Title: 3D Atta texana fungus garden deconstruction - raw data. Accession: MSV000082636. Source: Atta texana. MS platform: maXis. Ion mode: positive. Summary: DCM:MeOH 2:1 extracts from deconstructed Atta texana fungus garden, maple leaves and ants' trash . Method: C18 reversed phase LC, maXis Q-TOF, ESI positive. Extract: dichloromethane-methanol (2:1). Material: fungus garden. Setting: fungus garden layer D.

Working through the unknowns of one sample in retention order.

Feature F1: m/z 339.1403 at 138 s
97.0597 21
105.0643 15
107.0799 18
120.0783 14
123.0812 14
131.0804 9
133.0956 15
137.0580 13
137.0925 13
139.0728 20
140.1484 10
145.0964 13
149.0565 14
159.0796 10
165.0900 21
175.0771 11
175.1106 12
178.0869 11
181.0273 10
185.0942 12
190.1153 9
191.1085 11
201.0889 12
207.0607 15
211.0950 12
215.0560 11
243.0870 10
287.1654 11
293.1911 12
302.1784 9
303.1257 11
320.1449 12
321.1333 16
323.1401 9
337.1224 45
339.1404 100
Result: Small ions: 123.0812 C8H11O+. No formula scored well. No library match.

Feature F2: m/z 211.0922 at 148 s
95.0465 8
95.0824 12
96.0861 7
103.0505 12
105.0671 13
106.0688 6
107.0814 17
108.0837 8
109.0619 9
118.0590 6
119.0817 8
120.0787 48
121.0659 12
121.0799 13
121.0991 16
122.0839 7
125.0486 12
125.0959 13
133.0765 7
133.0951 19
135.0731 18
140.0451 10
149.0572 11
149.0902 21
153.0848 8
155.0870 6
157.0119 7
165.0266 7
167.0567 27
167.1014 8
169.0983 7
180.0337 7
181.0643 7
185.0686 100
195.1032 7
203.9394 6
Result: Small ions: 140.0451 C5H6N3O2+, 119.0817 C4H11N2O2+, 107.0814 C3H11N2O2+. No formula scored well. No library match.

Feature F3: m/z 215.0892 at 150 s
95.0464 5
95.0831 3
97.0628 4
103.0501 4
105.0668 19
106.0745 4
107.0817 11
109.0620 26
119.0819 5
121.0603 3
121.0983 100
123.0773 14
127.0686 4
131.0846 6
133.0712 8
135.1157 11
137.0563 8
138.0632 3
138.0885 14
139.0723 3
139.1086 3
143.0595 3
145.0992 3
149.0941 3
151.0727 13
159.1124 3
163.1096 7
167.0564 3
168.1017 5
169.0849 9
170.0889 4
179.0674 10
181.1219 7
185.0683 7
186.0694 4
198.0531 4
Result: Tentative composition C8H16NaO5+. Another ion of the same compound would help confirm this.
Peak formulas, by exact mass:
- 151.0727: C7H12NaO2+ (CH2O2 + H2O lost)
- 137.0563: C6H10NaO2+ (C2H6O3 lost)
- 123.0773: C6H12NaO+ (C2H4O4 lost)
- 109.0620: C5H10NaO+ (C3H6O4 lost)
- 95.0464: C4H8NaO+ (C4H8O4 lost)

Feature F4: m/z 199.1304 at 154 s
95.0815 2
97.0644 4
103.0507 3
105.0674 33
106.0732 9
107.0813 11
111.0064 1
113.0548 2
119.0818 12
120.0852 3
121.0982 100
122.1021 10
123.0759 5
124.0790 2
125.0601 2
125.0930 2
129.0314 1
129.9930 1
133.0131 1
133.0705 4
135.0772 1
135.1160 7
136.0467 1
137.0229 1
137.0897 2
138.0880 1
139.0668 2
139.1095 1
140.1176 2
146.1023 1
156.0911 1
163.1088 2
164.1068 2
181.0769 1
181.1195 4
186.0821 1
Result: Likely formula C9H20O3 ([M+Na]+, ion C9H20NaO3+). This scan alone may not settle the call.

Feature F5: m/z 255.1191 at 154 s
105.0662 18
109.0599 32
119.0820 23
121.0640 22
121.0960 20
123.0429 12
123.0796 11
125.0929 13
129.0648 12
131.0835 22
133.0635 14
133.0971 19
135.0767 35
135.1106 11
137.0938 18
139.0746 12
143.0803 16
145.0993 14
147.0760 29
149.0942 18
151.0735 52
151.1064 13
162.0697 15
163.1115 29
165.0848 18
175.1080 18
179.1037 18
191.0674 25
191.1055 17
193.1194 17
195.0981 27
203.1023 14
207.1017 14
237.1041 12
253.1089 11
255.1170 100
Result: Neutral losses: C2H4O2 to 195.0981. Small ions: 147.0760 C5H11N2O3+. No formula scored well. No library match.

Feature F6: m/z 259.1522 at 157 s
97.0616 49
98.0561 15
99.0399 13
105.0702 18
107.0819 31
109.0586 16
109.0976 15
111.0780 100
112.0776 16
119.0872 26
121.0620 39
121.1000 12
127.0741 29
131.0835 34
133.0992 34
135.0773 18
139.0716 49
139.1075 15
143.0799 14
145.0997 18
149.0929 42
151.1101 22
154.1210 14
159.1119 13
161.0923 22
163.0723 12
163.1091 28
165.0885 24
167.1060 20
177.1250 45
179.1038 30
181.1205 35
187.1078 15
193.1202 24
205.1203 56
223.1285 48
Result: Tentative composition C13H23O5+. This scan alone may not settle the call. Some main peaks are unassigned, so the spectrum may be mixed.

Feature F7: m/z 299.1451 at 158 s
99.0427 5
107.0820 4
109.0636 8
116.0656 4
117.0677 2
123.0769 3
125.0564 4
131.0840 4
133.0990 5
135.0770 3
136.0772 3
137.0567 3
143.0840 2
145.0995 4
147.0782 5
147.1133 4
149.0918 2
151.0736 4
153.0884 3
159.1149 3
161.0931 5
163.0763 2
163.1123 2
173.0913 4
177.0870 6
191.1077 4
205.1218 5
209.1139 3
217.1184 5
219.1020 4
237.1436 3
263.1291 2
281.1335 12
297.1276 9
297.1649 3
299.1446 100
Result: Neutral losses: H2O to 281.1335, C6H10O4 to 153.0884. Small ions: 163.1123 C11H15O+, 149.0918 C5H13N2O3+. No formula scored well. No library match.

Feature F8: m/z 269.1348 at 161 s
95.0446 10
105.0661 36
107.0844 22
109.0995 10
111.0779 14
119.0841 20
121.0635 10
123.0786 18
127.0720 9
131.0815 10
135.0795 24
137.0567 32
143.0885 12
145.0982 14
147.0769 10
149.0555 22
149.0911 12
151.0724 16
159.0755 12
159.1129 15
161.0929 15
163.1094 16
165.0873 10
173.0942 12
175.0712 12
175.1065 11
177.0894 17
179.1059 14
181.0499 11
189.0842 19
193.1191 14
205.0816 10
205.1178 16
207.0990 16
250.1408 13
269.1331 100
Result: Neutral losses: CH2O2 + H2O to 205.1178. Small ions: 159.1129 C7H15N2O2+, 131.0815 C5H11N2O2+. No formula scored well. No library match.

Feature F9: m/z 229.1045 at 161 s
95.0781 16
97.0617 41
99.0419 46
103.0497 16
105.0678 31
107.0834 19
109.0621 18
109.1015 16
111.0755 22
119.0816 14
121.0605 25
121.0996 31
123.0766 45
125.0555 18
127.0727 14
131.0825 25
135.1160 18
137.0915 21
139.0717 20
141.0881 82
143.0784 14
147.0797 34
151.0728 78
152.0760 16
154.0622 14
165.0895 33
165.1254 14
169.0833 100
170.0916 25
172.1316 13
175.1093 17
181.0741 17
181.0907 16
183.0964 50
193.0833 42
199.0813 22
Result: Tentative composition C9H18NaO5+.
Peak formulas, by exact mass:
- 169.0833: C7H14NaO3+ (C2H4O2 lost)
- 151.0728: C7H12NaO2+ (C2H6O3 lost)
- 141.0881: C6H14NaO2+ (C3H4O3 lost)
- 127.0727: C5H12NaO2+ (C4H6O3 lost)
- 109.1015: C8H13+ (CH5NaO5 lost)
- 109.0621: C5H10NaO+ (C4H8O4 lost)
- 99.0419: C3H8NaO2+ (C6H10O3 lost)
- 97.0617: C4H10NaO+ (C5H8O4 lost)

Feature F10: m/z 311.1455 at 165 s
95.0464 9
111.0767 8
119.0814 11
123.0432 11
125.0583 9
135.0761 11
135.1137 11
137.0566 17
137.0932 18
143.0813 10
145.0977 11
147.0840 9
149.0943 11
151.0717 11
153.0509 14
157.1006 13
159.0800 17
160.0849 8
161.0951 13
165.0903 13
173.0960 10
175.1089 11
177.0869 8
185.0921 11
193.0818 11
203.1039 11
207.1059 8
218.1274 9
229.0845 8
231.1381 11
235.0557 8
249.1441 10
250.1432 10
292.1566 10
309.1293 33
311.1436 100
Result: Neutral losses: C6H8O6 to 135.1137. Small ions: 157.1006 C12H13+, 143.0813 C6H11N2O2+, 119.0814 C4H11N2O2+. No formula scored well. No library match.

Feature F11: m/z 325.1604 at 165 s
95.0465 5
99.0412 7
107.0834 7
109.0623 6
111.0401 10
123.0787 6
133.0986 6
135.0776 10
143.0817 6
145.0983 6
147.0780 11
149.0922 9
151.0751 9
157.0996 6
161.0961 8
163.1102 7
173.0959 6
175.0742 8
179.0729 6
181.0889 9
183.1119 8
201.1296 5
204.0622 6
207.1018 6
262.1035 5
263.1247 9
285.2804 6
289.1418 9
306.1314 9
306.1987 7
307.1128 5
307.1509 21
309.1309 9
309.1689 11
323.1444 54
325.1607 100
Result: Tentative composition C15H26NaO6+. This scan alone may not settle the call.
Peak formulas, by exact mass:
- 325.1607: C15H26NaO6+ precursor
- 309.1309: C14H22NaO6+ (CH4 lost)
- 307.1509: C15H24NaO5+ (H2O lost)
- 263.1247: C13H20NaO4+ (C2H6O2 lost)
- 207.1018: C12H15O3+ (C3H11NaO3 lost)
- 173.0959: C12H13O+ (C3H13NaO5 lost)
- 163.1102: C9H16NaO+ (C6H10O5 lost)
- 161.0961: C11H13O+ (C4H13NaO5 lost)
- 151.0751: C9H11O2+ (C6H15NaO4 lost)
- 147.0780: C8H12NaO+ (C7H14O5 lost)
- 135.0776: C7H12NaO+ (C8H14O5 lost)
- 123.0787: C6H12NaO+
- 109.0623: C5H10NaO+
- 99.0412: C3H8NaO2+
- 95.0465: C4H8NaO+

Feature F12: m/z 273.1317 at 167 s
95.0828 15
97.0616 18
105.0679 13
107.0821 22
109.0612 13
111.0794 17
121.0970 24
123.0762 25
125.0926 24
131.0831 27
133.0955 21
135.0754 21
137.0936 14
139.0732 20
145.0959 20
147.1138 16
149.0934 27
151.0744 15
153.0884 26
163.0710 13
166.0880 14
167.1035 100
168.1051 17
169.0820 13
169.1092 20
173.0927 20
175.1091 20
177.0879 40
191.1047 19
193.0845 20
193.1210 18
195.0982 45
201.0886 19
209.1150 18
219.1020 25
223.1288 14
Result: Tentative composition C13H21O6+. Another ion of the same compound would help confirm this. Some main peaks are unassigned, so the spectrum may be mixed.

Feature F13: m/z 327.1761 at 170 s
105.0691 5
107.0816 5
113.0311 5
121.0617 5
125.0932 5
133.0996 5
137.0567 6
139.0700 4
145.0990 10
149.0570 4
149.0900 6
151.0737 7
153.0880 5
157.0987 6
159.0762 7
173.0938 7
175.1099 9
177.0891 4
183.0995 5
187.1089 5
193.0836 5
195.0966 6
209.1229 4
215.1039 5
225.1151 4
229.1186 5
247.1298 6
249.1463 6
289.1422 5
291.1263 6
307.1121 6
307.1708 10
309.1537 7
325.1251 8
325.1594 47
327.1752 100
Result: Neutral losses: HF to 307.1708. Small ions: 107.0816 C3H11N2O2+, 105.0691 C8H9+. No formula scored well. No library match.

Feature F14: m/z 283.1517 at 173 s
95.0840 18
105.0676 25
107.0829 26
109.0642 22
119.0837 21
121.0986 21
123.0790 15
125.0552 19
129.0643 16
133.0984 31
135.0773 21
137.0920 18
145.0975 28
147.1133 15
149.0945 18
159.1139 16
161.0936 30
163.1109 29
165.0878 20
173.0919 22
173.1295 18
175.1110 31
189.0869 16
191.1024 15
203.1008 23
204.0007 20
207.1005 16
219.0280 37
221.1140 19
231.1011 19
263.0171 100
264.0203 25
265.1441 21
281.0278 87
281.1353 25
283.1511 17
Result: No formula scored well. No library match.

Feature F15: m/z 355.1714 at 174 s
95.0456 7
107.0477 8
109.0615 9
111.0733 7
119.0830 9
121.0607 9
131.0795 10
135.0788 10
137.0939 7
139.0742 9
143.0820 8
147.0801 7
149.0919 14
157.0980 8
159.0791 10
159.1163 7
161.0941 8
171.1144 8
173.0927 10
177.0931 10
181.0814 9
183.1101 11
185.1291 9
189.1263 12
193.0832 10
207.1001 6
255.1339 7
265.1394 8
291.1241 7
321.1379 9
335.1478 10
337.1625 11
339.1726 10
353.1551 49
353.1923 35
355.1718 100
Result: Small ions: 159.1163 C12H15+, 149.0919 C5H13N2O3+. No formula scored well. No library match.

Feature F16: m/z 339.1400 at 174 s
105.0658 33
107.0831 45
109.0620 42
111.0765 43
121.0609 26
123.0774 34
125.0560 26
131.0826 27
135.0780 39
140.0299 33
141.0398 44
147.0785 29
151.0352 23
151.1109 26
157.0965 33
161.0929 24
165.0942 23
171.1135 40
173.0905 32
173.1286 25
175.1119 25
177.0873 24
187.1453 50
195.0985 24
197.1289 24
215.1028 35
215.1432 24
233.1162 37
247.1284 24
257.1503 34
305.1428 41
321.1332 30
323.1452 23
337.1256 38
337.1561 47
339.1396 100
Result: Tentative composition C15H24NaO7+. This scan alone may not settle the call.
